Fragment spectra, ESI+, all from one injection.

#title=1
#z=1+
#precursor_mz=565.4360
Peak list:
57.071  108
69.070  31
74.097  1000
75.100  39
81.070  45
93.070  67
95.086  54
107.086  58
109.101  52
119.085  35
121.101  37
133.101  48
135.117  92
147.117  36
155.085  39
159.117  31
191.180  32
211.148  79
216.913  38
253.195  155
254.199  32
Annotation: Tentative composition C36H57N2O3+. Another ion of the same compound would help confirm this. Estimated probability 0.83. Observed at 627 s.
Annotated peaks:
57.071 = C4H9+
74.097 = C4H12N+
81.070 = C6H9+
93.070 = C7H9+
95.086 = C7H11+
107.086 = C8H11+
109.101 = C8H13+
211.148 = C16H19+
253.195 = C19H25+

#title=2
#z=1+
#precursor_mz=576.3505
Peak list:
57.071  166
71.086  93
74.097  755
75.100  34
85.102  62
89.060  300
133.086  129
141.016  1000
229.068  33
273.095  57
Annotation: Low-mass fragments fit 89.060 C4H9O2+, 85.102 C6H13+. Possible markers: 89.060 (polyethylene glycol unit). No confident formula. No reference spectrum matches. Observed at 630 s.

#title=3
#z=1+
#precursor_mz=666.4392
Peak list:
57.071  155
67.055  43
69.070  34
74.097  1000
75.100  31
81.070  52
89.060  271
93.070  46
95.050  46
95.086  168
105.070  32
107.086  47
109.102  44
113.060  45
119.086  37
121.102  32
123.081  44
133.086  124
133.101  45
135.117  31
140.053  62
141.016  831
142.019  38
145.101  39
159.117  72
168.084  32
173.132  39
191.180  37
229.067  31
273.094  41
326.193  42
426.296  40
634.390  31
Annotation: Low-mass fragments fit 159.117 C12H15+, 95.086 C7H11+, 89.060 C4H9O2+, 81.070 C6H9+, 74.097 C4H12N+. Possible markers: 89.060 (polyethylene glycol unit). No confident formula. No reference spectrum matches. Observed at 626 s.

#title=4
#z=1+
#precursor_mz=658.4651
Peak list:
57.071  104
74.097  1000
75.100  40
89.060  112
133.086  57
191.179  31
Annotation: Low-mass fragments fit 89.060 C4H9O2+. No confident formula. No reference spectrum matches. Observed at 628 s.

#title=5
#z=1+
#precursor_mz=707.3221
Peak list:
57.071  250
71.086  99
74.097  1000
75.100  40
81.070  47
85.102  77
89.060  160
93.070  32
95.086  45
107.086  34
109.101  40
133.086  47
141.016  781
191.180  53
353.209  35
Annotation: Low-mass fragments fit 89.060 C4H9O2+, 85.102 C6H13+, 74.097 C4H12N+, 71.086 C5H11+. Possible markers: 89.060 (polyethylene glycol unit). No confident formula. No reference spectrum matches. Observed at 627 s.

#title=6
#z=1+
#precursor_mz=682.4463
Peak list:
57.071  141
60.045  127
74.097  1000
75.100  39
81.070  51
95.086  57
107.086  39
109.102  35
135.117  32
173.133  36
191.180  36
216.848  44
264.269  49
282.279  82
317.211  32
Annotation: Low-mass fragments fit 95.086 C7H11+, 74.097 C4H12N+. Formula candidates: C44H60NO5+ (70% of fragment height). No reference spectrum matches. Observed at 628 s.

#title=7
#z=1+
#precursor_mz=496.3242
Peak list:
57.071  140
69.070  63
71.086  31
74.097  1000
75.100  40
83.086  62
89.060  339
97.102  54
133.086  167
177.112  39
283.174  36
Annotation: Low-mass fragments fit 97.102 C7H13+, 89.060 C4H9O2+, 83.086 C6H11+, 74.097 C4H12N+. Possible markers: 89.060 (polyethylene glycol unit). Formula candidates: C25H47NNaO7+ (75% of fragment height). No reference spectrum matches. Observed at 628 s.

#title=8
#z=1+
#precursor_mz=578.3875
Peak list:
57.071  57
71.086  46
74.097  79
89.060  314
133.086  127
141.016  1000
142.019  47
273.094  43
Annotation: Low-mass fragments fit 89.060 C4H9O2+. Possible markers: 89.060 (polyethylene glycol unit). Formula candidates: C27H57NNaO10+ (72% of fragment height). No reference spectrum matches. Observed at 628 s.

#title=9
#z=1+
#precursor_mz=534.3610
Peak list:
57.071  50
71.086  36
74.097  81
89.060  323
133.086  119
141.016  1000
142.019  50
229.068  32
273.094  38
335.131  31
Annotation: Formula candidates: C25H53NNaO9+ (73% of fragment height). The first would be C25H53NO9 as [M+Na]+. Under C25H53NNaO9+: assigned ions: 89.060 C4H9O2+, 74.097 C4H12N+, 57.071 C4H9+. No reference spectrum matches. Observed at 631 s.

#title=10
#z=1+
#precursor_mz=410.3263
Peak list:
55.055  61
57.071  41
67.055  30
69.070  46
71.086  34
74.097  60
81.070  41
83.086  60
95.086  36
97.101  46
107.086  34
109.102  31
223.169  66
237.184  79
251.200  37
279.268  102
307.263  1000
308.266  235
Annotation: Ion C24H44NO4+, likely [M+NH4]+ of C24H40O4; structure open. Estimated probability 0.72. Observed at 630 s.
Annotated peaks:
55.055 = C4H7+
57.071 = C4H9+
69.070 = C5H9+
81.070 = C6H9+
83.086 = C6H11+
97.101 = C7H13+
223.169 = C14H23O2+
237.184 = C15H25O2+
279.268 = C19H35O+
307.263 = C20H35O2+

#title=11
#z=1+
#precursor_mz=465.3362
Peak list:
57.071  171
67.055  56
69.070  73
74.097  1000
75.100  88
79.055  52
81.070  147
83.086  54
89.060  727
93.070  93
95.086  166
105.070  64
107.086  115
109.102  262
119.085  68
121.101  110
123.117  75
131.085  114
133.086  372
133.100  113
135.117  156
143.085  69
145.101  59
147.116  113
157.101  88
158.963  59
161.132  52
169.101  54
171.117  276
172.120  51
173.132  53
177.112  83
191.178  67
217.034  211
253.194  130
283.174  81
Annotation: Low-mass fragments fit 173.132 C13H17+, 171.117 C13H15+, 169.101 C13H13+, 145.101 C11H13+, 123.117 C9H15+, 119.085 C9H11+, 109.102 C8H13+, 107.086 C8H11+, 105.070 C8H9+, 95.086 C7H11+, 93.070 C7H9+, 89.060 C4H9O2+, 83.086 C6H11+, 81.070 C6H9+, 79.055 C6H7+, 74.097 C4H12N+, 69.070 C5H9+, 67.055 C5H7+. Possible markers: 89.060 (polyethylene glycol unit). No confident formula. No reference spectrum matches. Observed at 630 s.

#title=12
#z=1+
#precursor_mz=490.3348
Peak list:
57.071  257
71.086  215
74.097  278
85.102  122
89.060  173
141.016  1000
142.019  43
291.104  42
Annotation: Low-mass fragments fit 89.060 C4H9O2+, 85.102 C6H13+, 74.097 C4H12N+. Possible markers: 89.060 (polyethylene glycol unit). Formula candidates: C23H49NNaO8+ (59% of fragment height). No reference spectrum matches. Observed at 630 s.

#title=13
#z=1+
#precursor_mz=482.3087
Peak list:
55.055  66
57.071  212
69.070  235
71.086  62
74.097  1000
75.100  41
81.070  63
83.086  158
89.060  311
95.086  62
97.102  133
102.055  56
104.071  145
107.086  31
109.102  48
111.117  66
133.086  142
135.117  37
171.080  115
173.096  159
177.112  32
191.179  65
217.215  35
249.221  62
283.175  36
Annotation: Low-mass fragments fit 111.117 C8H15+, 104.071 C4H10NO2+, 102.055 C4H8NO2+, 97.102 C7H13+, 95.086 C7H11+, 89.060 C4H9O2+, 83.086 C6H11+, 81.070 C6H9+, 74.097 C4H12N+, 71.086 C5H11+. Possible markers: 89.060 (polyethylene glycol unit). Formula candidates: C24H45NNaO7+ (80% of fragment height). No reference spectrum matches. Observed at 628 s.

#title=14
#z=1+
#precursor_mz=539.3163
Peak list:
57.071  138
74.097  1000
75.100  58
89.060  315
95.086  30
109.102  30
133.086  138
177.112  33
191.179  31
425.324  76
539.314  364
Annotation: Low-mass fragments fit 89.060 C4H9O2+. Possible markers: 89.060 (polyethylene glycol unit). No confident formula. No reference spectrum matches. Observed at 631 s.

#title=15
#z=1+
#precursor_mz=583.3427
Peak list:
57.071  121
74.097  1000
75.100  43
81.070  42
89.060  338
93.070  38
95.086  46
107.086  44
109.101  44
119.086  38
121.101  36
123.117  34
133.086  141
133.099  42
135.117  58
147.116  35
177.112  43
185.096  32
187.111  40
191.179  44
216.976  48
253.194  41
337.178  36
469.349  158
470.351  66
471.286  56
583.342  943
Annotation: Low-mass fragments fit 89.060 C4H9O2+. Possible markers: 89.060 (polyethylene glycol unit). No confident formula. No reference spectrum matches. Observed at 629 s.

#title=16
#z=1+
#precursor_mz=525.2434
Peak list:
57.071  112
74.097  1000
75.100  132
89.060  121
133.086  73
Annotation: Low-mass fragments fit 89.060 C4H9O2+, 74.097 C4H12N+. No confident formula. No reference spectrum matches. Observed at 630 s.

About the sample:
Source given for the study: environmental samples
MS platform: Q Exactive HF
Preparation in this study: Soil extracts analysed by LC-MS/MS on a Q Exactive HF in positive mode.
Run details: material: forest soil; setting: forest; method: positive mode LC-MS/MS, Q Exactive HF
Study: Tuebingen Forest Soil Meta-Metabolome
Tags: Soil, Meta-Metabolome
Repository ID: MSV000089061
